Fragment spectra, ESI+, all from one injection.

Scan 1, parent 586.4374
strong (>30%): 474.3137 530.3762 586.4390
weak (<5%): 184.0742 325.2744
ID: Best ion formula, uncertain: C38H56N3O2+. Elutes at 17.5 min.
Candidates for C38H55N3O2 [M+H]+, with the chance of each: CCC(C)N(c1ccc(C(c2ccc(N(C(C)CC)C(C)CC)cc2)c2ccc(N(C)C)cc2C(=O)O)cc1)C(C)CC 12% | none of these 88%
Peaks: m/z 474.3137 C30H40N3O2+ | m/z 530.3762 C34H48N3O2+ (loss of C4H8) | m/z 586.4390 precursor

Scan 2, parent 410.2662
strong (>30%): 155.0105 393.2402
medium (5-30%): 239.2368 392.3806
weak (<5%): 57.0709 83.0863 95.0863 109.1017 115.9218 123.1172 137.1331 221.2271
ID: Best ion formula, uncertain: C19H41NO6P+. Another ion of the same compound would help confirm this. Elutes at 17.8 min.
Peaks: m/z 155.0105 C3H8O5P+ | m/z 239.2368 C16H31O+ | m/z 393.2402 C19H38O6P+ (loss of NH3)

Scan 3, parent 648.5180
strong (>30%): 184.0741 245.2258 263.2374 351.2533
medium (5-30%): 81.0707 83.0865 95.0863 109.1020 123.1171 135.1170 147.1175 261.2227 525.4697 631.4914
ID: Fragments with one fitting formula: 147.1175 C11H15+, 135.1170 C10H15+, 123.1171 C9H15+, 109.1020 C8H13+, 95.0863 C7H11+, 81.0707 C6H9+. Formula candidates: C39H70NO6+ (85% of fragment height); C37H71NNaO6+ (89% of fragment height). Elutes at 17.9 min.

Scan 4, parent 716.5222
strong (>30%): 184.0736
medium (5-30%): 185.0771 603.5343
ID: Likely formula C39H74NO8P ([M+H]+, ion C39H75NO8P+). Elutes at 17.6 min.

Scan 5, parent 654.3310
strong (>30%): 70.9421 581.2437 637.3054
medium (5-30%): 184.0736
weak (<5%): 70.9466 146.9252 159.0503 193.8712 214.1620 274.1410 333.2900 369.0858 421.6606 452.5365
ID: Best ion formula, uncertain: C33H54NO8P2+. A better scan would help confirm this. Elutes at 17.6 min.
Peaks: m/z 581.2437 C29H43O8P2+ (loss of C4H11N) | m/z 637.3054 C33H51O8P2+ (loss of NH3)

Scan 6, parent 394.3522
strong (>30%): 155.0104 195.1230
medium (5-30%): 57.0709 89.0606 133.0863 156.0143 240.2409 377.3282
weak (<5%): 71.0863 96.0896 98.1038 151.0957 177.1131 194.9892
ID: Best ion formula, uncertain: C21H48NO5+. Elutes at 17.7 min.
Candidates for C21H44O5 [M+NH4]+, with the chance of each: 2-[2-[2-(2-tridecoxyethoxy)ethoxy]ethoxy]ethanol, CCCCCCCCCCCCCOCCOCCOCCOCCO 18% | 2-[2-[2-(2-tridecan-7-yloxyethoxy)ethoxy]ethoxy]ethanol, CCCCCCC(CCCCCC)OCCOCCOCCOCCO 4% | CCCCCCCCCCCC(C)OCCOCCOCCOCCO (in silico) 4% | none of these 74%
Peaks: m/z 57.0709 C4H9+ | m/z 195.1230 C8H19O5+ | m/z 377.3282 C21H45O5+ (loss of NH3)

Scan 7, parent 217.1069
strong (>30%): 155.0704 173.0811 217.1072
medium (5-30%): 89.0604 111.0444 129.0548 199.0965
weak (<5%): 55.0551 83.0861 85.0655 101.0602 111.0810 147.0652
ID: Ion formula C10H17O5+; adduct and structure open. A better scan would help confirm this. Elutes at 17.8 min.
Peaks: m/z 89.0604 C4H9O2+ | m/z 101.0602 C5H9O2+ | m/z 111.0444 C6H7O2+ | m/z 129.0548 C6H9O3+ (loss of C4H8O2) | m/z 155.0704 C8H11O3+ (loss of C2H6O2) | m/z 173.0811 C8H13O4+ (loss of C2H4O) | m/z 199.0965 C10H15O4+ (loss of H2O) | m/z 217.1072 precursor

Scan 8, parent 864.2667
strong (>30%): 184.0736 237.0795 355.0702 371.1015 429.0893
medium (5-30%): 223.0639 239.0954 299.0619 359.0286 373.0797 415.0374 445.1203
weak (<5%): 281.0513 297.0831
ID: Reads as siloxane background ion. Elutes at 17.7 min.

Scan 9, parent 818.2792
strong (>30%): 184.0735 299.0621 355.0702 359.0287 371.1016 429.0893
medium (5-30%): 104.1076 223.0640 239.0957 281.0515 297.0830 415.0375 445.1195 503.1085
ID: Reads as siloxane background ion. Elutes at 17.8 min.

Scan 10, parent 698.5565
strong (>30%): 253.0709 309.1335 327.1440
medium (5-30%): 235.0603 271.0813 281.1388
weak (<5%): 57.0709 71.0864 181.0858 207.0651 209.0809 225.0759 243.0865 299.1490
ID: Likely formula C40H72O8 ([M+NH4]+, ion C40H76NO8+). Elutes at 17.8 min.
Peaks: m/z 235.0603 C12H11O5+ | m/z 253.0709 C12H13O6+ | m/z 271.0813 C12H15O7+ | m/z 281.1388 C15H21O5+ | m/z 299.1490 C15H23O6+ | m/z 309.1335 C16H21O6+ | m/z 327.1440 C16H23O7+

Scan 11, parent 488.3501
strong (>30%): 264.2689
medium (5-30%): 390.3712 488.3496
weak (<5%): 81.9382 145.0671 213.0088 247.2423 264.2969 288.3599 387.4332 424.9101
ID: Probably CerP 26:1;O2, C26H52NO6P, as [M+H-H2O]+. A better scan would help confirm this. Elutes at 17.8 min.
Peaks: m/z 264.2689 C18H34N+ | m/z 488.3496 precursor

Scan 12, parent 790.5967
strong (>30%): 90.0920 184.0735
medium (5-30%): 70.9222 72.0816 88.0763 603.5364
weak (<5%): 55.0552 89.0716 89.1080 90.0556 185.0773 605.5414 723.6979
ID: Best ion formula, uncertain: C43H85NO9P+. Another ion of the same compound would help confirm this. Elutes at 17.8 min.
Peaks: m/z 72.0816 C4H10N+ | m/z 88.0763 C4H10NO+ | m/z 90.0556 C3H8NO2+ | m/z 90.0920 C4H12NO+ | m/z 603.5364 C39H71O4+

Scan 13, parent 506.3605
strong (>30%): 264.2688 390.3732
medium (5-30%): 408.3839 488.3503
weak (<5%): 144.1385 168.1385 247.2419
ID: Probably CerP 26:1;O2, C26H52NO6P, as [M+H]+. Elutes at 17.6 min.
Peaks: m/z 264.2688 C18H34N+ | m/z 408.3839 C26H50NO2+ (loss of H3PO4) | m/z 488.3503 C26H51NO5P+ (loss of H2O)

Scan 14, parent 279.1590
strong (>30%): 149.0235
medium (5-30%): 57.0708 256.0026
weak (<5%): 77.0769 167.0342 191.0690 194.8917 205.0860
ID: [M+H]+ of C16H22O4; a weak lead is Dibutyl phthalate, CCCCOC(=O)c1ccccc1C(=O)OCCCC or something close to it. Class: Benzene and substituted derivatives. Elutes at 17.7 min.
Candidates for C16H22O4 [M+H]+, with the chance of each: Dibutyl phthalate, CCCCOC(=O)c1ccccc1C(=O)OCCCC 55% | Diisobutyl phthalate, CC(C)COC(=O)c1ccccc1C(=O)OCC(C)C 11% | none of these 34%
Peaks: m/z 57.0708 C4H9+ | m/z 149.0235 C8H5O3+

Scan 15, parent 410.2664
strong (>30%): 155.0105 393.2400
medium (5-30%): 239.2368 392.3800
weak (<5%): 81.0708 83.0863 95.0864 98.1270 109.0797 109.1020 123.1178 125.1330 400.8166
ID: Precursor loses NH3 to 393.2400. Formula candidates: C19H41NO6P+ (71% of fragment height); C24H37NNaO3+ (71% of fragment height). Assuming C19H41NO6P+: assigned ions: 393.2400 C19H38O6P+, 239.2368 C16H31O+, 155.0105 C3H8O5P+. Elutes at 17.5 min.

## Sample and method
MS platform: Q Exactive
Run type: standard
Material: lipid standard mix
Dataset: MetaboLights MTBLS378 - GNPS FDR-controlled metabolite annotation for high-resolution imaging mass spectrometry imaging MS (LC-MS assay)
Tags: GNPS Metabolomics MetaboLights
